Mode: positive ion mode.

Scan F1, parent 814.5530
184.0743:100
185.0647:4 <C5H13O7+>
185.0812:7 <C9H13O4+>
241.1977:4
259.2068:8 <C18H27O+>
261.2207:8 <C18H29O+>
313.2736:10 <C19H37O3+>
539.2907:4
573.4896:5 <C37H65O4+>
589.4856:10
591.4974:3
616.5658:5 <C40H74NO3+>
634.5770:28 <C40H76NO4+>
635.5826:12
636.5817:4
652.5863:51 <C40H78NO5+>
653.5897:26
716.4400:10
795.5320:4
796.5425:10 <C44H79NO9P+ (loss of H2O)>
797.5408:4
798.5491:4
Result: Tentatively the lipid PC 36:4;O2 (C44H80NO10P, [M+H]+). A better scan would help confirm this. Estimated probability 0.61. Observed at 540 s.

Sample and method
Organism: Camellia sinensis
Material: green tea
Dataset: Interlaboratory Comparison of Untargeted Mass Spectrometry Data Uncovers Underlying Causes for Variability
